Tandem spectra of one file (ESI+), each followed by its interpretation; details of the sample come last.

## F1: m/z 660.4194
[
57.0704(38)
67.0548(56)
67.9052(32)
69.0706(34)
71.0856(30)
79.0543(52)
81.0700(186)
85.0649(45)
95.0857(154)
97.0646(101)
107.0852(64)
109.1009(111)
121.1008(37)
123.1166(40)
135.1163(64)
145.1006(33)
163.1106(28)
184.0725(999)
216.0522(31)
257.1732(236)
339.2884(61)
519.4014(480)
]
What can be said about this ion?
Tentative composition C34H63NO9P+. Confidence 0.67. RT = 22.1 min.
Fragment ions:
67.0548 C5H7+
79.0543 C6H7+
81.0700 C6H9+
85.0649 C5H9O+
95.0857 C7H11+
97.0646 C6H9O+
107.0852 C8H11+
109.1009 C8H13+
123.1166 C9H15+
135.1163 C10H15+
184.0725 C5H15NO4P+
339.2884 C21H39O3+

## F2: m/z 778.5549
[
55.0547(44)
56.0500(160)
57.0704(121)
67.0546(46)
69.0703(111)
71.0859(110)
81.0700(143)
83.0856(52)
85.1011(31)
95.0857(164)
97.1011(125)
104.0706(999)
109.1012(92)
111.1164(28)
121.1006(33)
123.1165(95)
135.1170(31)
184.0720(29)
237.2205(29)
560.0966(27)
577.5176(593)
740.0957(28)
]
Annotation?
Tentative composition C41H81NO10P+. Confidence 0.81. RT = 21.8 min.
Fragment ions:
55.0547 C4H7+
56.0500 C3H6N+
57.0704 C4H9+
67.0546 C5H7+
69.0703 C5H9+
71.0859 C5H11+
81.0700 C6H9+
83.0856 C6H11+
95.0857 C7H11+
97.1011 C7H13+
104.0706 C4H10NO2+
109.1012 C8H13+
123.1165 C9H15+
577.5176 C37H69O4+
Candidates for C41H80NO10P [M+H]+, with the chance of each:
CCCCCCCCC=CCCCCCCCC(=O)OC(COC(=O)CCCCCCCCCCCCCCC)COP(=O)(O)OCC(N)(CO)CO 0.18
CCCCCCCCC=CCCCCCCCC(=O)OCC(COP(=O)(O)OCC(N)(CO)CO)OC(=O)CCCCCCCCCCCCCCC 0.07
other 0.75

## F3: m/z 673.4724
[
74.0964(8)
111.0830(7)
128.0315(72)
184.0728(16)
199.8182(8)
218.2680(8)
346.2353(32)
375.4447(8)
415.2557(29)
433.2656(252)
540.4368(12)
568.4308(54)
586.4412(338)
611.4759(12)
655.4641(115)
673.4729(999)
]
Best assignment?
Ion C37H66N2NaO7+, likely [M+Na]+ of C37H66N2O7; structure open. Likely class: Carboxylic acids and derivatives. Another ion of the same compound would help confirm this. Confidence 0.85. RT = 22.5 min.
Fragment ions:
128.0315 C3H7NNaO3+
184.0728 C10H11NNaO+
346.2353 C19H33NNaO3+
415.2557 C22H36N2NaO4+
433.2656 C22H38N2NaO5+
586.4412 C34H61NNaO5+
655.4641 C37H64N2NaO6+
673.4729 precursor

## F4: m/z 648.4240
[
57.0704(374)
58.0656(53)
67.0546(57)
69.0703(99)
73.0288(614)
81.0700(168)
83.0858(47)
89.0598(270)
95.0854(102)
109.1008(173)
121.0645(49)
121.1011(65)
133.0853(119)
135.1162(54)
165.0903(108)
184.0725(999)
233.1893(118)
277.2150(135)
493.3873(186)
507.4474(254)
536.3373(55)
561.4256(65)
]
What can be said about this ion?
Small ions: 135.1162 C10H15+, 121.1011 C9H13+, 109.1008 C8H13+, 95.0854 C7H11+, 89.0598 C4H9O2+, 81.0700 C6H9+, 73.0288 C3H5O2+, 69.0703 C5H9+, 67.0546 C5H7+, 58.0656 C3H8N+, 57.0704 C4H9+. Possible markers: 89.0598 (polyethylene glycol unit). RT = 21.6 min

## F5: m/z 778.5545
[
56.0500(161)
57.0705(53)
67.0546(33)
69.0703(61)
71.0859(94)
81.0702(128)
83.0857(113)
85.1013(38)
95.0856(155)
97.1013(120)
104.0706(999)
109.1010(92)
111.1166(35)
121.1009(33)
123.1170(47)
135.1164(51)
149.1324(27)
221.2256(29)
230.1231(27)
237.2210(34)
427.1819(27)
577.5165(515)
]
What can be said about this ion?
Tentative composition C41H81NO10P+. Confidence 0.81. RT = 21.4 min.
Fragment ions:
56.0500 C3H6N+
57.0705 C4H9+
69.0703 C5H9+
71.0859 C5H11+
81.0702 C6H9+
83.0857 C6H11+
95.0856 C7H11+
97.1013 C7H13+
104.0706 C4H10NO2+
109.1010 C8H13+
123.1170 C9H15+
135.1164 C10H15+
577.5165 C37H69O4+
Candidates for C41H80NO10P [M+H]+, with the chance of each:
CCCCCCCCC=CCCCCCCCC(=O)OC(COC(=O)CCCCCCCCCCCCCCC)COP(=O)(O)OCC(N)(CO)CO 0.18
CCCCCCCCC=CCCCCCCCC(=O)OCC(COP(=O)(O)OCC(N)(CO)CO)OC(=O)CCCCCCCCCCCCCCC 0.07
other 0.75

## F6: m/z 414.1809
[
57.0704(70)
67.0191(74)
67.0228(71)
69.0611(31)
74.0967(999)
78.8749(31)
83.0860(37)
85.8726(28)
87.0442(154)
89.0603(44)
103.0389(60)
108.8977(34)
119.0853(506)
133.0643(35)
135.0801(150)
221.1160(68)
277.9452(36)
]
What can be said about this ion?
Small ions: 135.0801 C9H11O+, 119.0853 C9H11+, 103.0389 C4H7O3+, 87.0442 C4H7O2+, 74.0967 C4H12N+, 57.0704 C4H9+. RT = 20.7 min

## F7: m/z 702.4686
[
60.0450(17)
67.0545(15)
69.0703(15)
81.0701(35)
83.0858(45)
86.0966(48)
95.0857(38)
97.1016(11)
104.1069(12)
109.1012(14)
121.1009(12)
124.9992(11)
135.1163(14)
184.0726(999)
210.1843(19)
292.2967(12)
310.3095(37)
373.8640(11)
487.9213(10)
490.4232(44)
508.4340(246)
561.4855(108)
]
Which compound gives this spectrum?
Tentative formulas, best first: C37H69NO9P+ (score 0.24, explains 97%). RT = 21.4 min

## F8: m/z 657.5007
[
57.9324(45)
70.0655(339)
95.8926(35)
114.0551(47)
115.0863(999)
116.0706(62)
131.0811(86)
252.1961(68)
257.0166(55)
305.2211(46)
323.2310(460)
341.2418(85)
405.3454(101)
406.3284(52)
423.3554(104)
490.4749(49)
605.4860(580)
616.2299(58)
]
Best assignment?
Tentative composition C36H69N2O8+. Confidence 0.78. RT = 22.1 min.
Fragment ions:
70.0655 C4H8N+
114.0551 C5H8NO2+
115.0863 C5H11N2O+
116.0706 C5H10NO2+
131.0811 C5H11N2O2+
252.1961 C15H26NO2+
305.2211 C18H29N2O2+
341.2418 C18H33N2O4+
405.3454 C25H45N2O2+

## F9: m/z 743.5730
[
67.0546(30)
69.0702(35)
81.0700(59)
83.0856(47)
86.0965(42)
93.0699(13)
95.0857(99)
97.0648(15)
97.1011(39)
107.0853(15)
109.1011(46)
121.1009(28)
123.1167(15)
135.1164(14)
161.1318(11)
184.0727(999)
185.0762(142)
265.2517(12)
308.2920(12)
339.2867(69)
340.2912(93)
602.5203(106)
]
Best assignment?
Small ions: 95.0857 C7H11+, 81.0700 C6H9+. RT = 22.3 min

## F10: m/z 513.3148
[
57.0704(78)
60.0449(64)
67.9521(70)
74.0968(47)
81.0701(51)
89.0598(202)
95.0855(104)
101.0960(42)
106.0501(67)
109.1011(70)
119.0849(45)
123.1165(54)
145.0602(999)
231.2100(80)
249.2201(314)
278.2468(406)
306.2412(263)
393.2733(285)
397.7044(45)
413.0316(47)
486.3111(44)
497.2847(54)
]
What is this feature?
Ion C26H45N2O8+, likely [M+H]+ of C26H44N2O8; structure open. Confidence 0.81. RT = 22.5 min.
Fragment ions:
57.0704 C4H9+
60.0449 C2H6NO+
74.0968 C4H12N+
81.0701 C6H9+
89.0598 C4H9O2+
95.0855 C7H11+
101.0960 C6H13O+
106.0501 C3H8NO3+
109.1011 C8H13+
119.0849 C9H11+
123.1165 C9H15+
145.0602 C5H9N2O3+
231.2100 C17H27+
249.2201 C17H29O+
278.2468 C18H32NO+
306.2412 C19H32NO2+
393.2733 C22H37N2O4+
497.2847 C25H41N2O8+

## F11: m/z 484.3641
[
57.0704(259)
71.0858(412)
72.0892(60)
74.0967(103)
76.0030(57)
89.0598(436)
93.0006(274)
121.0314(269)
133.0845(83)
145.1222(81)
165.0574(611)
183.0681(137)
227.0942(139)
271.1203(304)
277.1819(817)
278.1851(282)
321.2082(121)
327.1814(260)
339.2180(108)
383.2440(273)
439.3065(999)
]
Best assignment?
Small ions: 145.1222 C8H17O2+, 89.0598 C4H9O2+, 74.0967 C4H12N+, 71.0858 C5H11+, 57.0704 C4H9+. Possible markers: 89.0598 (polyethylene glycol unit). RT = 20.7 min

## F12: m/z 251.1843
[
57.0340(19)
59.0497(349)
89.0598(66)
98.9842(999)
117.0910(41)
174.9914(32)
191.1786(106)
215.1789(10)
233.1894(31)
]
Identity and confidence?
Ion formula C12H27O5+; adduct and structure open. Much of the strong signal is not assigned to this ion. RT = 21.2 min

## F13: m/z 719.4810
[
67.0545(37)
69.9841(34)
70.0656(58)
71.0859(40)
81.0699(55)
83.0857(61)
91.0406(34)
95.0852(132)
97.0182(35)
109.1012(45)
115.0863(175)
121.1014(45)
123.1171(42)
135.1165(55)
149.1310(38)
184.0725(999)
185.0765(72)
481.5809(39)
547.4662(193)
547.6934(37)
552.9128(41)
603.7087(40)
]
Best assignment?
Tentative formulas, best first: C40H67N2O9+ (score 0.24, explains 79%). Small ions: 135.1165 C10H15+, 115.0863 C5H11N2O+, 95.0852 C7H11+, 83.0857 C6H11+, 81.0699 C6H9+, 70.0656 C4H8N+. RT = 20.5 min

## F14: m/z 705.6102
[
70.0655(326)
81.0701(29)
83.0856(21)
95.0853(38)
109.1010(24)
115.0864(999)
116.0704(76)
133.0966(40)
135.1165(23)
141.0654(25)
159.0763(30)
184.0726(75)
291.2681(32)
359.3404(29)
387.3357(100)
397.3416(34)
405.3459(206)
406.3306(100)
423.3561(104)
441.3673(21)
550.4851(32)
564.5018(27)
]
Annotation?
Ion C43H81N2O5+, likely [M+H]+ of C43H80N2O5; structure open. Confidence 0.96. RT = 20.9 min.
Fragment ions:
70.0655 C4H8N+
115.0864 C5H11N2O+
116.0704 C5H10NO2+
133.0966 C5H13N2O2+
387.3357 C25H43N2O+
405.3459 C25H45N2O2+
406.3306 C25H44NO3+
423.3561 C25H47N2O3+
Candidates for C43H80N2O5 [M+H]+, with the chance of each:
CCCCCCCCC=CCCCCCCCC(=O)OC(C=CCCCCCCCC)CCCCCCCCC(=O)NC(CCCN)C(=O)O 0.17
CCCCCCCCC=CCCCCCCCC(=O)OC(CCCCCCCC=CCCCCCCCC)CC(=O)NC(CCCN)C(=O)O (in silico) 0.08
CCCCCCC=CCC=CCCCCCCCCCC(=O)OC(CCCCCCCC)CCCCCCCC(=O)NC(CCCN)C(=O)O 0.04
other 0.71

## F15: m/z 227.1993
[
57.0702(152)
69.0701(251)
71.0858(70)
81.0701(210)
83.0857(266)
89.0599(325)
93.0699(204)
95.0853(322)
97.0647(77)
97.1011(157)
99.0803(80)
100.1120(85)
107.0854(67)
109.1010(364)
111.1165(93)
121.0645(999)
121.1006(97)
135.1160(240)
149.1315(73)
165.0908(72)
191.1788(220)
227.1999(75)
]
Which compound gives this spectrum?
Ion C14H27O2+, likely [M+H]+ of C14H26O2; structure open. Confidence 0.91. RT = 20.5 min.
Fragment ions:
57.0702 C4H9+
69.0701 C5H9+
71.0858 C5H11+
81.0701 C6H9+
83.0857 C6H11+
93.0699 C7H9+
95.0853 C7H11+
97.0647 C6H9O+
97.1011 C7H13+
99.0803 C6H11O+
107.0854 C8H11+
109.1010 C8H13+
111.1165 C8H15+
121.1006 C9H13+
149.1315 C11H17+
191.1788 C14H23+
227.1999 precursor
Candidates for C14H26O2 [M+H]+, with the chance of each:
delta-Tetradecalactone, CCCCCCCCCC1CCCC(=O)O1 0.05
other 0.95

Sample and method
Source: Polaribacter dokdonensis
Acquired on: Q Exactive Plus
Preparation in this study: Bacterial metabolite extracts analysed on a Q Exactive Plus LC-MS/MS.
Material: bacterial metabolite extract
Setting: Wadden Sea isolate
Project: microbeMASST submission MPI Bremen
Keywords: Bacteria, Metabolite extract
